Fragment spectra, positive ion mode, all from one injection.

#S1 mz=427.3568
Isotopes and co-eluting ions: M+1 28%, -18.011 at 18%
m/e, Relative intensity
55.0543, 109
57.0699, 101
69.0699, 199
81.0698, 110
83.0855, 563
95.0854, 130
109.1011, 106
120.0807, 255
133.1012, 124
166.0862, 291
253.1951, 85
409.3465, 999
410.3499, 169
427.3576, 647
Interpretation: Formula candidates: C29H47O2+ (78% of fragment height). Assuming C29H47O2+: fragment formulas: 409.3465 C29H45O+, 253.1951 C19H25+, 133.1012 C10H13+, 109.1011 C8H13+, 95.0854 C7H11+, 83.0855 C6H11+, 81.0698 C6H9+, 69.0699 C5H9+, 57.0699 C4H9+, 55.0543 C4H7+. Precursor loses H2O to 409.3465. tR 320 s. CE 30.

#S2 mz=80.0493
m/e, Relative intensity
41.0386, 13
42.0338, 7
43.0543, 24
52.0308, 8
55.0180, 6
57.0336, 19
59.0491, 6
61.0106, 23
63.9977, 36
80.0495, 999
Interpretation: Tentative composition C5H6N+. tR 325 s. CE 30.

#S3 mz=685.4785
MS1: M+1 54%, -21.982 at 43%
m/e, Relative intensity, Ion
81.0699, 201, C6H9+
95.0856, 220, C7H11+
109.1014, 145, C8H13+
117.0912, 245, C6H13O2+
261.2212, 132, C18H29O+
313.2736, 126, C19H37O3+
317.2466, 127, C21H33O2+
573.4873, 999, C37H65O4+
574.4900, 230, 
580.3041, 137, 
581.3116, 164, 
609.3085, 273, 
625.2659, 250, 
685.4730, 487, precursor
Interpretation: [M+H]+ of C38H69O8P; a weak lead is CCC=CCC=CCC=CCCCCCCCC(=O)OC(COC(=O)CCCCCCCCCCCCCCC)COP(=O)(O)OC or something close to it. Estimated probability 0.51. tR 305 s. CE 30.
Possible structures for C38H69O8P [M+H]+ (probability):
  CCC=CCC=CCC=CCCCCCCCC(=O)OC(COC(=O)CCCCCCCCCCCCCCC)COP(=O)(O)OC (51%)
  CCC=CCC=CCC=CCCCCCCCC(=O)OCC(COP(=O)(O)OC)OC(=O)CCCCCCCCCCCCCCC (in silico) (5%)
  other (44%)

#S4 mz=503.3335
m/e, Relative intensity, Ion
95.0856, 47, C7H11+
203.1802, 109, C15H23+
309.2789, 999, C20H37O2+
310.2815, 99, 
439.3180, 42, 
457.3310, 61, C29H45O4+
Interpretation: Tentative composition C30H47O6+. A better scan would help confirm this. Estimated probability 0.85. tR 312 s. CE 30.
Possible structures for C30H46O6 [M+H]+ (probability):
  Medicagenic acid, CC1(C)CCC2(C(=O)O)CCC3(C)C(=CCC4C5(C)CC(O)C(O)C(C)(C(=O)O)C5CCC43C)C2C1 (35%)
  CC1CCC2(C(=O)O)CCC3(C(=O)O)C(=CCC4C5(C)CC(O)C(O)C(C)(C)C5CCC43C)C2C1C (4%)
  ilexgeninA, CC1CCC2(C(=O)O)CCC3(C)C(=CCC4C5(C)CCC(O)C(C)(C(=O)O)C5CCC43C)C2C1(C)O (4%)
  other (57%)

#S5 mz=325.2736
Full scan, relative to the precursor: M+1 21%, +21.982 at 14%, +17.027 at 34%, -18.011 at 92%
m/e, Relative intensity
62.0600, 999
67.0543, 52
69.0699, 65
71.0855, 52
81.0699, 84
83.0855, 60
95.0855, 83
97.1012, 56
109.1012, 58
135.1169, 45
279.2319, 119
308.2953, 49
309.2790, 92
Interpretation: Tentative composition C20H37O3+. Some main peaks are unassigned, so the spectrum may be mixed. tR 306 s. CE 30.

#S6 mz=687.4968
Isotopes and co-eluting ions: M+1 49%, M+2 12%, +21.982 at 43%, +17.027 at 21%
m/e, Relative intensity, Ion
81.0699, 180, C6H9+
83.0854, 72, C6H11+
89.0597, 62, 
93.0701, 68, C7H9+
95.0854, 183, C7H11+
109.1011, 110, C8H13+
117.0912, 81, C6H13O2+
123.1170, 65, C9H15+
133.0860, 63, 
169.0262, 98, C4H10O5P+
313.2726, 87, C19H37O3+
575.5030, 999, C37H67O4+
576.5068, 205, 
687.4940, 204, precursor
Interpretation: C38H72O8P+; most likely C38H71O8P as [M+H]+. No structure assigned. Estimated probability 0.83. tR 307 s. CE 30.
Possible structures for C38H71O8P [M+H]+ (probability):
  CCCCCC=CCC=CCCCCCCCC(=O)OC(COC(=O)CCCCCCCCCCCCCCC)COP(=O)(O)OC (21%)
  CCCCCCCC=CCCCCCCCC(=O)OCC(COP(=O)(O)OC)OC(=O)CCCCCCCC=CCCCCCCC (5%)
  other (74%)

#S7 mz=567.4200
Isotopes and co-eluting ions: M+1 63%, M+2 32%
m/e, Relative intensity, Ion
81.0699, 427, C6H9+
93.0698, 422, C7H9+
95.0855, 398, C7H11+
105.0699, 437, C8H9+
107.0856, 500, C8H11+
109.1012, 515, C8H13+
119.0855, 670, C9H11+
121.1012, 696, C9H13+
133.1011, 599, C10H13+
135.1169, 393, C10H15+
145.1012, 583, C11H13+
283.2612, 687, 
284.2644, 607, 
567.4212, 999, precursor
Interpretation: C40H55O2+; most likely C40H54O2 as [M+H]+. No structure assigned. Estimated probability 0.83. tR 308 s. CE 30.
Possible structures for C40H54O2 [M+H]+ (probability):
  Diatoxanthin, CC(C#CC1=C(C)CC(O)CC1(C)C)=CC=CC(C)=CC=CC=C(C)C=CC=C(C)C=CC1=C(C)CC(O)CC1(C)C (11%)
  other (89%)

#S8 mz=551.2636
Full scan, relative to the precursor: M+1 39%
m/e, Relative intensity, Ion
460.2257, 69, 
461.2305, 30, 
477.2673, 21, 
523.2708, 39, C32H35N4O3+
533.2547, 411, C33H33N4O3+
534.2579, 91, 
551.2649, 999, precursor
Interpretation: C33H35N4O4+; most likely C33H34N4O4 as [M+H]+. No structure assigned. A better scan would help confirm this. Estimated probability 0.75. tR 304 s. CE 30.

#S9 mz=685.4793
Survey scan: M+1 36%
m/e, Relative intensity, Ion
81.0699, 203, C6H9+
93.0697, 101, C7H9+
95.0854, 222, C7H11+
107.0856, 99, C8H11+
109.1012, 107, C8H13+
121.1011, 93, C9H13+
135.1166, 94, C10H15+
169.0260, 117, C4H10O5P+
261.2212, 163, C18H29O+
313.2737, 135, C19H37O3+
317.2477, 120, C21H33O2+
573.4874, 999, C37H65O4+
574.4904, 261, 
625.1984, 98, 
Interpretation: [M+H]+ of C38H69O8P; a weak lead is CCC=CCC=CCC=CCCCCCCCC(=O)OC(COC(=O)CCCCCCCCCCCCCCC)COP(=O)(O)OC or something close to it. Estimated probability 0.55. tR 324 s. CE 30.
Possible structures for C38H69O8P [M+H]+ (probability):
  CCC=CCC=CCC=CCCCCCCCC(=O)OC(COC(=O)CCCCCCCCCCCCCCC)COP(=O)(O)OC (55%)
  CCC=CCC=CCC=CCCCCCCCC(=O)OCC(COP(=O)(O)OC)OC(=O)CCCCCCCCCCCCCCC (in silico) (5%)
  other (40%)

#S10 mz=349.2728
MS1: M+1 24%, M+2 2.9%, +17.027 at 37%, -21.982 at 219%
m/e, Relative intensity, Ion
57.0335, 46, C3H5O+
81.0699, 71, C6H9+
93.0699, 47, C7H9+
95.0855, 66, C7H11+
107.0857, 55, C8H11+
119.0856, 46, C9H11+
133.1011, 57, C10H13+
179.1433, 118, C12H19O+
219.1744, 327, C15H23O+
220.1781, 45, 
247.2056, 98, C17H27O+
275.2009, 181, C18H27O2+
293.2114, 52, C18H29O3+
349.2717, 999, precursor
Interpretation: Tentative composition C22H37O3+. Estimated probability 0.50. tR 300 s. CE 30.

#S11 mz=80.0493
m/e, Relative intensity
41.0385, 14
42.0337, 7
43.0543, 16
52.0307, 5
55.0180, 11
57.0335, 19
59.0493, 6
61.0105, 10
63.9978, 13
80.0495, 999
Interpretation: Tentative composition C5H6N+. tR 303 s. CE 30.

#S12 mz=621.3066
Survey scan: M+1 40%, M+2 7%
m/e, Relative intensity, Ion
69.0308, 8, 
69.0360, 41, 
459.2187, 18, 
460.2256, 17, 
461.2314, 16, 
519.2379, 8, C32H31N4O3+
532.2486, 10, C35H34NO4+
533.2537, 44, C33H33N4O3+
534.2568, 11, 
561.2861, 173, C35H37N4O3+
562.2896, 40, 
592.2684, 75, C35H36N4O5+•
593.2743, 33, 
621.3069, 999, precursor
Interpretation: C37H41N4O5+; most likely C37H40N4O5 as [M+H]+. No structure assigned. Estimated probability 0.89. tR 311 s. CE 30.
Possible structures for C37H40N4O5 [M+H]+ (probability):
  CCC1=C(C)C2=NC1=CC1=C(C)C3=C(O)CC(=C4NC(=CC5=NC(=C2)C(C=CCOC(C)=O)=C5C)C(C)C4CCC(=O)OC)C3=N1 (15%)
  C=Cc1c(C)c2cc3nc(c4c5[nH]c(cc6nc(cc1[nH]2)C(C)=C6CC)c(C)c5C(=C)C4(O)C(=O)OC)C(CCC(=O)OCC)C3 (12%)
  C=CC1=C(C)C2=NC1=CC1=NC(=CC3=C(C)C4=C(O)C(C(=O)OC)C(=C5NC(=C2)C(C)C5(C)CCC(=O)OC)C4=N3)C(CC)=C1C (5%)
  other (68%)

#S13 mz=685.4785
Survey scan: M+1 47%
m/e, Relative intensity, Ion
81.0696, 150, C6H9+
83.0853, 132, C6H11+
85.1012, 220, C6H13+
89.0597, 814, 
95.0855, 177, C7H11+
121.1011, 122, C9H13+
133.0861, 453, 
177.1108, 151, 
261.2223, 124, C18H29O+
534.2570, 159, 
573.4868, 999, C37H65O4+
574.4918, 183, 
593.2711, 253, 
594.2724, 238, 
Interpretation: Likely CCC=CCC=CCC=CCCCCCCCC(=O)OC(COC(=O)CCCCCCCCCCCCCCC)COP(=O)(O)OC or a close isomer (C38H69O8P, [M+H]+). A better scan would help confirm this. Estimated probability 0.86. tR 316 s. CE 30.
Possible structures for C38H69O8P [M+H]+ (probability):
  CCC=CCC=CCC=CCCCCCCCC(=O)OC(COC(=O)CCCCCCCCCCCCCCC)COP(=O)(O)OC (43%)
  other (57%)

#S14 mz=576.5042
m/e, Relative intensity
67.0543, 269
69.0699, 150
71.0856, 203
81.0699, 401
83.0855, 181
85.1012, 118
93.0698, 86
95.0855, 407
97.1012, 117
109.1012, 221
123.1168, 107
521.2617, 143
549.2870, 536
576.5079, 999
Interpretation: Tentative composition C37H67O4+. What was isolated is the M+1 isotope of that ion. Estimated probability 0.64. The spectrum may be mixed. tR 305 s. CE 30.

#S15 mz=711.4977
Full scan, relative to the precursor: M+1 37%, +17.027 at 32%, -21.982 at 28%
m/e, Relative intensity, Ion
81.0698, 175, C6H9+
85.1014, 57, C6H13+
93.0697, 70, C7H9+
95.0854, 172, C7H11+
109.1013, 102, C8H13+
119.0858, 56, C9H11+
121.1013, 60, C9H13+
123.1165, 61, C9H15+
134.9821, 58, 
169.0262, 64, C4H10O5P+
337.2739, 86, C21H37O3+
598.4881, 73, 
599.5031, 999, C39H67O4+
600.5062, 242, 
Interpretation: Likely CCCCCC=CCC=CCCCCCCCC(=O)OCC(COP(=O)(O)OC)OC(=O)CCCCCCCC=CCC=CCCCCC or a close isomer (C40H71O8P, [M+H]+). Estimated probability 0.75. tR 314 s. CE 30.
Possible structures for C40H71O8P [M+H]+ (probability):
  CCCCCC=CCC=CCCCCCCCC(=O)OCC(COP(=O)(O)OC)OC(=O)CCCCCCCC=CCC=CCCCCC (21%)
  other (79%)

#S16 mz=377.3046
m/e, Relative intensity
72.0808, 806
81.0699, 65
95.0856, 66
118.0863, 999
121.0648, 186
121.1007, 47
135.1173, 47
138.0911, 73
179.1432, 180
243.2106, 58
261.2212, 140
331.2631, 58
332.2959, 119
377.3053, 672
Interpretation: Composition C24H41O3+; not identified further. A better scan would help confirm this. Some main peaks are unassigned, so the spectrum may be mixed. tR 308 s. CE 30.

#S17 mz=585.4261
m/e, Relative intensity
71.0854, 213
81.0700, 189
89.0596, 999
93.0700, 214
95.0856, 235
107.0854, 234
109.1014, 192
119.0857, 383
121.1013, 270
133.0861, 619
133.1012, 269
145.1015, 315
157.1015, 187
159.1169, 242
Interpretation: Fragments with one fitting formula: 159.1169 C12H15+, 157.1015 C12H13+, 145.1015 C11H13+, 133.1012 C10H13+, 133.0861 C6H13O3+, 121.1013 C9H13+, 119.0857 C9H11+, 109.1014 C8H13+, 107.0854 C8H11+, 95.0856 C7H11+, 93.0700 C7H9+, 89.0596 C4H9O2+, 81.0700 C6H9+, 71.0854 C5H11+. tR 303 s. CE 30.

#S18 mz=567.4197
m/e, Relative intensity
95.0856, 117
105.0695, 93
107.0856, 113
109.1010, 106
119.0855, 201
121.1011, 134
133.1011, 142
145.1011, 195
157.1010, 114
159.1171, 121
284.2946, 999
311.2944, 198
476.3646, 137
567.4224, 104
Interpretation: Fragments with one fitting formula: 159.1171 C12H15+, 157.1010 C12H13+, 145.1011 C11H13+, 133.1011 C10H13+, 121.1011 C9H13+, 119.0855 C9H11+, 109.1010 C8H13+, 107.0856 C8H11+, 105.0695 C8H9+, 95.0856 C7H11+. The spectrum may be mixed. tR 323 s. CE 30.

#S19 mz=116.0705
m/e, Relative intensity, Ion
70.0652, 999, C4H8N+
116.0706, 889, precursor
Interpretation: C5H10NO2+; most likely C5H9NO2 as [M+H]+. No structure assigned. Estimated probability 0.77. tR 303 s. CE 30.
Possible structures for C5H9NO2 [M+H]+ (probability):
  Proline, O=C(O)C1CCCN1 (34%)
  2-amino-3-methylbut-3-enoic acid, C=C(C)C(N)C(=O)O (5%)
  Allylglycine, C=CCC(N)C(=O)O (4%)
  other (57%)

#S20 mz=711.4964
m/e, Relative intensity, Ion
81.0697, 236, C6H9+
83.0854, 77, C6H11+
93.0702, 90, C7H9+
95.0858, 157, C7H11+
109.1008, 70, C8H13+
121.1014, 89, C9H13+
133.1009, 55, C10H13+
134.9817, 88, 
191.1441, 192, 
263.2369, 64, C18H31O+
337.2738, 99, C21H37O3+
599.5040, 999, C39H67O4+
600.5067, 304, 
711.4885, 155, precursor
Interpretation: [M+H]+ of C40H71O8P; a weak lead is CCCCCC=CCC=CCCCCCCCC(=O)OCC(COP(=O)(O)OC)OC(=O)CCCCCCCC=CCC=CCCCCC or something close to it. Estimated probability 0.66. tR 302 s. CE 30.
Possible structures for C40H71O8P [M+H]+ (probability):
  CCCCCC=CCC=CCCCCCCCC(=O)OCC(COP(=O)(O)OC)OC(=O)CCCCCCCC=CCC=CCCCCC (32%)
  CCC=CCC=CCC=CCCCCCCCCCC(=O)OC(COC(=O)CCCCCCCC=CCCCCCC)COP(=O)(O)OC (7%)
  CCCCC=CCC=CCCCCCCCC(=O)OCC(COP(=O)(O)OC)OC(=O)CCCCCCCC=CCC=CCCCCCC (3%)
  CCCCC=CCCCCCCCC(=O)OCC(COP(=O)(O)OC)OC(=O)CCCCCCCCC=CCC=CCC=CCCCCC (3%)
  other (55%)

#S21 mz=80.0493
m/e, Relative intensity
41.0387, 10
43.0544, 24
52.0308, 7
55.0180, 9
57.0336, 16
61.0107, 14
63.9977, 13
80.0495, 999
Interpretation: Tentative composition C5H6N+. tR 313 s. CE 30.

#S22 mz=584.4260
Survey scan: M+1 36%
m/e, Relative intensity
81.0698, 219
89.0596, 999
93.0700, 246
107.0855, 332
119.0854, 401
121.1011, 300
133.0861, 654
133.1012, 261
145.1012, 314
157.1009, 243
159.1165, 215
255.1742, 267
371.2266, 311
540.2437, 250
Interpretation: Formula candidates: C31H58N3O7+ (90% of fragment height). Fragments with one fitting formula: 159.1165 C12H15+, 157.1009 C12H13+, 145.1012 C11H13+, 133.1012 C10H13+, 133.0861 C6H13O3+, 121.1011 C9H13+, 119.0854 C9H11+, 107.0855 C8H11+, 93.0700 C7H9+, 89.0596 C4H9O2+, 81.0698 C6H9+. tR 301 s. CE 30.

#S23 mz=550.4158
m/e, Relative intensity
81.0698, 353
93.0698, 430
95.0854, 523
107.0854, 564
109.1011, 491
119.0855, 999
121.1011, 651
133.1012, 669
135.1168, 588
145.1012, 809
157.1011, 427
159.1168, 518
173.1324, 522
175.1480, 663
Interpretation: Fragments with one fitting formula: 173.1324 C13H17+, 159.1168 C12H15+, 157.1011 C12H13+, 145.1012 C11H13+, 135.1168 C10H15+, 133.1012 C10H13+, 121.1011 C9H13+, 119.0855 C9H11+, 109.1011 C8H13+, 107.0854 C8H11+, 95.0854 C7H11+, 93.0698 C7H9+, 81.0698 C6H9+. tR 325 s. CE 30.

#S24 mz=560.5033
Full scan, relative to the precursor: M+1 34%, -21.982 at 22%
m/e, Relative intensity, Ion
62.0600, 260, C2H8NO+
67.0542, 51, C5H7+
81.0698, 93, C6H9+
95.0854, 96, C7H11+
107.0854, 45, C8H11+
109.1010, 52, C8H13+
121.1011, 46, C9H13+
165.0909, 101, C10H13O2+
282.2791, 189, C18H36NO+
300.2894, 51, C18H38NO2+
304.2635, 999, C20H34NO+
305.2678, 102, 
322.2742, 251, C20H36NO2+
542.4961, 130, 
Interpretation: C36H66NO3+; most likely C36H65NO3 as [M+H]+. No structure assigned. A better scan would help confirm this. Estimated probability 0.74. tR 318 s. CE 30.

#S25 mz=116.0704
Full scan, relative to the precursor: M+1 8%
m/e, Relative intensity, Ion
70.0651, 999, C4H8N+
116.0705, 876, precursor
Interpretation: C5H10NO2+; most likely C5H9NO2 as [M+H]+. No structure assigned. Estimated probability 0.77. tR 322 s. CE 30.
Possible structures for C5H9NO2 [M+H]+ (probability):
  Proline, O=C(O)C1CCCN1 (34%)
  2-amino-3-methylbut-3-enoic acid, C=C(C)C(N)C(=O)O (3%)
  other (63%)

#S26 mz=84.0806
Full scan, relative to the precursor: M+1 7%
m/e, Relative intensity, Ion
42.0339, 999, C2H4N+
43.0543, 70, C3H7+
84.0808, 107, precursor
Interpretation: C5H10N+; most likely C5H9N as [M+H]+. No structure assigned. Estimated probability 0.89. tR 302 s. CE 30.
Possible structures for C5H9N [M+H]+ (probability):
  Isovaleronitrile, CC(C)CC#N (32%)
  other (68%)

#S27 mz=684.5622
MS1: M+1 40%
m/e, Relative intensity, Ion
73.0646, 63, C4H9O+
81.0700, 69, C6H9+
85.1012, 230, C6H13+
87.0440, 99, C4H7O2+
89.0596, 909, 
97.1009, 77, C7H13+
117.0911, 110, C6H13O2+
133.0860, 606, 
177.1117, 183, 
415.2539, 63, C18H39O10+
573.4880, 296, 
593.2679, 97, 
639.5042, 189, C34H71O10+
684.5616, 999, precursor
Interpretation: [M+NH4]+ of C36H74O10; a weak lead is CCCCCCCCCCCCCCCCCCOCCOCCOCCOCCOCCOCCOCCOCCOCCO or something close to it. Estimated probability 0.67. tR 315 s. CE 30.
Possible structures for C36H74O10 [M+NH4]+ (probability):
  CCCCCCCCCCCCCCCCCCOCCOCCOCCOCCOCCOCCOCCOCCOCCO (67%)
  other (33%)

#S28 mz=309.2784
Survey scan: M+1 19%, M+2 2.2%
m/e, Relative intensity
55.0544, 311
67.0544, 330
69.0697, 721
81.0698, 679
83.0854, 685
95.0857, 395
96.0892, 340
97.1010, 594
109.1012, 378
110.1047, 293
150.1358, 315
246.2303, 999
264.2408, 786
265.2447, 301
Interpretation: Composition C20H37O2+; not identified further. A better scan would help confirm this. tR 302 s. CE 30.

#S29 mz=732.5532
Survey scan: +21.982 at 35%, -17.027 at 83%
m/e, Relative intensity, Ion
81.0699, 125, C6H9+
83.0855, 52, C6H11+
95.0854, 118, C7H11+
109.1013, 77, C8H13+
123.1170, 42, C9H15+
169.0259, 96, C4H10O5P+
313.2727, 57, C19H37O3+
574.4912, 45, 
575.5027, 999, C37H67O4+
576.5065, 329, 
577.5147, 124, 
621.4891, 45, 
673.4128, 54, 
Interpretation: Tentative composition C40H79NO8P+. Estimated probability 0.59. tR 327 s. CE 30.

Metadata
Source: Medicago sativa (alfalfa silage)
MS platform: Thermo Orbitrap Exploris 120
Study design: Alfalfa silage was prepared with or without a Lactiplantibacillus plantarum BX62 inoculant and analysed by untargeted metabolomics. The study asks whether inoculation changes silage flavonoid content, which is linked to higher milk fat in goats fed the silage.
Treatment: no inoculation (water spray control)
Method: positive mode
Material: alfalfa silage
Run details: chromatography: Reversed phase; Phenomenex Kinetex HILIC (50 x 2.1 mm, 2.6 μm); sample source: CK Silage
Project: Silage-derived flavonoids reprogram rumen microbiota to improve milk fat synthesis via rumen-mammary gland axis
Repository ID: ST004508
